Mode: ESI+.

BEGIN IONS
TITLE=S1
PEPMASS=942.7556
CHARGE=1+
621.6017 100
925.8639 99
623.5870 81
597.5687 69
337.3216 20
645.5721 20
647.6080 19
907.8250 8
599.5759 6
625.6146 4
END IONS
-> Best ion formula, uncertain: C61H100NO6+. tR 26.2 min.

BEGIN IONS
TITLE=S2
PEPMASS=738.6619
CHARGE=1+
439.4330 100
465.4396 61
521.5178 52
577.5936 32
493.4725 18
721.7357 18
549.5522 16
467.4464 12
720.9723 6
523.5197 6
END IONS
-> Composition C45H88NO6+; not identified further. This scan alone may not settle the call. tR 26.1 min.

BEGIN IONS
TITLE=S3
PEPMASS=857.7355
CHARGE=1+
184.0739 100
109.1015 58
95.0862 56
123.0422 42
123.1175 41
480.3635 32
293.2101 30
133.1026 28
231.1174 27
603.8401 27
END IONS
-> By mass alone: 123.1175 C9H15+, 109.1015 C8H13+, 95.0862 C7H11+. No formula scored well. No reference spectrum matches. tR 26.3 min.

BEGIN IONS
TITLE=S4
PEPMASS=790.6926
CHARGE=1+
773.7056 100
495.4780 59 C32H63O3+
517.4709 50
573.5226 45 C38H69O3+
493.4971 39 C33H65O2+
491.5098 28
755.7296 28
601.5784 27 C37H77O5+ (C12H15NO lost)
545.5068 27
575.5269 20 C34H71O6+
END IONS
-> Best ion formula, uncertain: C49H92NO6+. Estimated probability 0.59. tR 26.2 min.

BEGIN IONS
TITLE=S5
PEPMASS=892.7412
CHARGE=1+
317.2095 100
573.4888 38 C37H65O4+
318.2128 35
95.0855 25 C7H11+
121.1014 24 C9H13+
597.4884 19 C39H65O4+
311.2592 19 C19H35O3+
135.1171 19 C10H15+
571.4742 18 C37H63O4+
119.0857 17 C9H11+
END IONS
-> Composition C57H98NO6+; not identified further. Class: Glycerolipids. Estimated probability 0.91. tR 26.3 min.

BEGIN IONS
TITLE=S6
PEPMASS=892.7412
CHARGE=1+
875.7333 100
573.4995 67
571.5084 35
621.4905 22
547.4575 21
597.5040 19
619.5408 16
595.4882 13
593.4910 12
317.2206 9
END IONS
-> Best ion formula, uncertain: C57H98NO6+. This scan alone may not settle the call. tR 26.3 min.

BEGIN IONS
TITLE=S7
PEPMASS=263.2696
132.1386 100 C7H18NO+ (C7H17NO lost)
104.9923 4
146.1542 2
245.2257 1
END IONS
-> Best ion formula, uncertain: C14H35N2O2+. Estimated probability 0.74. tR 25.8 min.

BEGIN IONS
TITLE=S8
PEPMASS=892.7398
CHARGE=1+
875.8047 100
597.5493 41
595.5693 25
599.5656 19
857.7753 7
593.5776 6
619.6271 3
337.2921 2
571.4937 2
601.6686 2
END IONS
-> Best ion formula, uncertain: C57H98NO6+. Much of the strong signal is not assigned to this ion. tR 26.1 min.

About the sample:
Mass spectrometer: LTQ Velos ETD
Method: LC-MS/MS lipidomics positive mode
Run type: pooled QC
Dataset: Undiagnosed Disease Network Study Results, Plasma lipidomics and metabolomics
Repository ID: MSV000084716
